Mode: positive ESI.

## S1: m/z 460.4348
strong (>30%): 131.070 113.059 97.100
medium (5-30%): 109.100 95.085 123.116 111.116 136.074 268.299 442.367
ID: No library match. No confident formula. Low-mass fragments fit 123.116 C9H15+, 111.116 C8H15+, 109.100 C8H13+, 97.100 C7H13+, 95.085 C7H11+. Observed at 2424 s.

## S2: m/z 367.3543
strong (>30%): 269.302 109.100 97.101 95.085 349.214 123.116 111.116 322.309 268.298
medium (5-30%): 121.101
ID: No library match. No confident formula. Low-mass fragments fit 123.116 C9H15+, 121.101 C9H13+, 111.116 C8H15+, 109.100 C8H13+, 97.101 C7H13+, 95.085 C7H11+. Observed at 2428 s.

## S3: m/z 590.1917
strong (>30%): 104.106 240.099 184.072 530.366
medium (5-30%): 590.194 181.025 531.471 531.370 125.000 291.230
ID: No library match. No confident formula. Low-mass fragments fit 104.106 C5H14NO+. Commonly read as 104.106 (choline), though other structures fit. Observed at 2432 s.

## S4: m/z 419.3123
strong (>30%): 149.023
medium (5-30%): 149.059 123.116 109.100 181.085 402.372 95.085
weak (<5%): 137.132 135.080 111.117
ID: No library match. No confident formula. Low-mass fragments fit 123.116 C9H15+, 109.100 C8H13+, 95.085 C7H11+. Observed at 2448 s.

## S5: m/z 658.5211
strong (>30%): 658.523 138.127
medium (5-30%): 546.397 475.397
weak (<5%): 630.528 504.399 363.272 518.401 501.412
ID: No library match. No confident formula. Low-mass fragments fit 138.127 C9H16N+. Observed at 2478 s.

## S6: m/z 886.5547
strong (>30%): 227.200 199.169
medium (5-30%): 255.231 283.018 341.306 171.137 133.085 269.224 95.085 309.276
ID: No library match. No confident formula. Low-mass fragments fit 133.085 C6H13O3+, 95.085 C7H11+. Observed at 2486 s.

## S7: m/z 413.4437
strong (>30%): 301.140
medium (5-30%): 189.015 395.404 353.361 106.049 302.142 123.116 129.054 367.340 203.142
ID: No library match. No confident formula. Low-mass fragments fit 123.116 C9H15+, 106.049 C3H8NO3+. Observed at 2494 s.

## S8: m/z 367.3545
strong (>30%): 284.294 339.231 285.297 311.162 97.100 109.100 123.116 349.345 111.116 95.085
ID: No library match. No confident formula. Low-mass fragments fit 123.116 C9H15+, 111.116 C8H15+, 109.100 C8H13+, 97.100 C7H13+, 95.085 C7H11+. Observed at 2498 s.

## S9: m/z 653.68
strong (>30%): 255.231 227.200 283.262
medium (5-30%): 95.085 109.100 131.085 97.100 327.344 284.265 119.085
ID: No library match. No confident formula. Low-mass fragments fit 131.085 C10H11+, 119.085 C9H11+, 109.100 C8H13+, 97.100 C7H13+, 95.085 C7H11+. Observed at 2500 s.

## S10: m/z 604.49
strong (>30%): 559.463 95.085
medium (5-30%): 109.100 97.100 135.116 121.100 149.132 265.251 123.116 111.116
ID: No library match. No confident formula. Low-mass fragments fit 149.132 C11H17+, 135.116 C10H15+, 123.116 C9H15+, 121.100 C9H13+, 111.116 C8H15+, 109.100 C8H13+, 97.100 C7H13+, 95.085 C7H11+. Observed at 2504 s.

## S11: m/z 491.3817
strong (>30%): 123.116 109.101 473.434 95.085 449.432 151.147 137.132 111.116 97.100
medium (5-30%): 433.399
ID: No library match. No confident formula. Low-mass fragments fit 151.147 C11H19+, 137.132 C10H17+, 123.116 C9H15+, 111.116 C8H15+, 109.101 C8H13+, 97.100 C7H13+, 95.085 C7H11+. Observed at 2510 s.

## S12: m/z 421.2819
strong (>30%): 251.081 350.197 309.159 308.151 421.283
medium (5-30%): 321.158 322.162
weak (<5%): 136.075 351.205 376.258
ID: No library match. No confident formula. Observed at 2511 s.

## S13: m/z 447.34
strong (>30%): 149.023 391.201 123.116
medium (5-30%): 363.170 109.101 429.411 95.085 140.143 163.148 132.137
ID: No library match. No confident formula. Low-mass fragments fit 163.148 C12H19+, 140.143 C9H18N+, 132.137 C7H18NO+, 123.116 C9H15+, 109.101 C8H13+, 95.085 C7H11+. Observed at 2512 s.

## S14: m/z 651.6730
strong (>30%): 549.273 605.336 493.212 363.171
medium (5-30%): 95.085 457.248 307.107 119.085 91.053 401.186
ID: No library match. No confident formula. Low-mass fragments fit 119.085 C9H11+, 95.085 C7H11+, 91.053 C7H7+. Commonly read as 91.053 (benzyl or tropylium), though other structures fit. Observed at 2517 s.

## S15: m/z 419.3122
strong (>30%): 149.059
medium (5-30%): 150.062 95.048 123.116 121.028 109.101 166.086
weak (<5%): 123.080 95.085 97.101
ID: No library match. No confident formula. Low-mass fragments fit 123.116 C9H15+, 109.101 C8H13+. Observed at 2519 s.

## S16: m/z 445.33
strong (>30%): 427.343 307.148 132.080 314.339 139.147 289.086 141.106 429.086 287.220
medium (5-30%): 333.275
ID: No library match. No confident formula. Low-mass fragments fit 139.147 C10H19+, 132.080 C9H10N+. Observed at 2535 s.

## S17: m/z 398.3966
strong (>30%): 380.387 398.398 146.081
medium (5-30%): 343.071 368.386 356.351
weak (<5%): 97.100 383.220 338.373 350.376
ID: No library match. No confident formula. Low-mass fragments fit 146.081 C6H12NO3+. Observed at 2564 s.

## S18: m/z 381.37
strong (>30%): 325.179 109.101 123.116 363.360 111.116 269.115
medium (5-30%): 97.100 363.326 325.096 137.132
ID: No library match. No confident formula. Low-mass fragments fit 137.132 C10H17+, 123.116 C9H15+, 111.116 C8H15+, 109.101 C8H13+, 97.100 C7H13+. Observed at 2565 s.

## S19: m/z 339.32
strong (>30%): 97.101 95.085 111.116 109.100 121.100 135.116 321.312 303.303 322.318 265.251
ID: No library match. No confident formula. Low-mass fragments fit 135.116 C10H15+, 121.100 C9H13+, 111.116 C8H15+, 109.100 C8H13+, 97.101 C7H13+, 95.085 C7H11+. Observed at 2579 s.

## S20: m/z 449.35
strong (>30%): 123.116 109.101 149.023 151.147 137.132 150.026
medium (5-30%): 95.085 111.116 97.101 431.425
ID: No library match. No confident formula. Low-mass fragments fit 151.147 C11H19+, 137.132 C10H17+, 123.116 C9H15+, 111.116 C8H15+, 109.101 C8H13+, 97.101 C7H13+, 95.085 C7H11+. Observed at 2603 s.

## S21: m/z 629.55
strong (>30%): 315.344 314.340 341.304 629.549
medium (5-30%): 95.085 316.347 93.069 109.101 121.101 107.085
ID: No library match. No confident formula. Low-mass fragments fit 121.101 C9H13+, 109.101 C8H13+, 107.085 C8H11+, 95.085 C7H11+, 93.069 C7H9+. Observed at 2604 s.

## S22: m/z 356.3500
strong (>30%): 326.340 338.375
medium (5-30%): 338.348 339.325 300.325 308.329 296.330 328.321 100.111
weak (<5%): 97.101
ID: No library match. No confident formula. Low-mass fragments fit 100.111 C6H14N+. Observed at 2626 s.

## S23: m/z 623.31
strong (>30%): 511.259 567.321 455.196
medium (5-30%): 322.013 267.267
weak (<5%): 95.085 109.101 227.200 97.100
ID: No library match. No confident formula. Observed at 2630 s.

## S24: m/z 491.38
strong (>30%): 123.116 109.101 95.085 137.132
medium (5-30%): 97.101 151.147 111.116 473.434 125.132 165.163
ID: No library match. No confident formula. Low-mass fragments fit 165.163 C12H21+, 151.147 C11H19+, 137.132 C10H17+, 125.132 C9H17+, 123.116 C9H15+, 111.116 C8H15+, 109.101 C8H13+, 97.101 C7H13+, 95.085 C7H11+. Observed at 2642 s.

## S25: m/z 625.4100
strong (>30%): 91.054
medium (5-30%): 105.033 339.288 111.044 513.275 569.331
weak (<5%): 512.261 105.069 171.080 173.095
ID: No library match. No confident formula. Low-mass fragments fit 91.054 C7H7+. Commonly read as 91.054 (benzyl or tropylium), though other structures fit. Observed at 2651 s.

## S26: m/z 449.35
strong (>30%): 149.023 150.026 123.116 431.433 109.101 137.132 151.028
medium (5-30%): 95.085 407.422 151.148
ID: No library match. No confident formula. Low-mass fragments fit 151.148 C11H19+, 137.132 C10H17+, 123.116 C9H15+, 109.101 C8H13+, 95.085 C7H11+. Observed at 2668 s.

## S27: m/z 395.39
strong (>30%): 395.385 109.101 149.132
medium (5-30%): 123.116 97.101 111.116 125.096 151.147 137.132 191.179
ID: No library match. No confident formula. Low-mass fragments fit 151.147 C11H19+, 149.132 C11H17+, 137.132 C10H17+, 123.116 C9H15+, 111.116 C8H15+, 109.101 C8H13+, 97.101 C7H13+. Observed at 2672 s.

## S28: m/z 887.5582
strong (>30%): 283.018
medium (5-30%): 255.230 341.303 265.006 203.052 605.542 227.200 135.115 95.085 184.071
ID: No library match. No confident formula. Low-mass fragments fit 135.115 C10H15+, 95.085 C7H11+. Observed at 2678 s.

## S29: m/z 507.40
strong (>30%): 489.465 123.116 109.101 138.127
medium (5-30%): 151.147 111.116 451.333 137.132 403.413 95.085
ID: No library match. No confident formula. Low-mass fragments fit 151.147 C11H19+, 138.127 C9H16N+, 137.132 C10H17+, 123.116 C9H15+, 111.116 C8H15+, 109.101 C8H13+, 95.085 C7H11+. Observed at 2688 s.

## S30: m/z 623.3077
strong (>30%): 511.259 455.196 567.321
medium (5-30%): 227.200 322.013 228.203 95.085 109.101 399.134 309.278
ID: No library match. No confident formula. Low-mass fragments fit 109.101 C8H13+, 95.085 C7H11+. Observed at 2689 s.

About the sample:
Source: Homo sapiens
MS platform: LTQ Orbitrap Velos
This injection: time: 48 h; material: primary human microvascular endothelial cells; treatment: mock infection; extract: MPLEx chloroform phase (lipids); method: lipidomics, positive mode, HSS T3 column, LTQ Orbitrap Velos
Project: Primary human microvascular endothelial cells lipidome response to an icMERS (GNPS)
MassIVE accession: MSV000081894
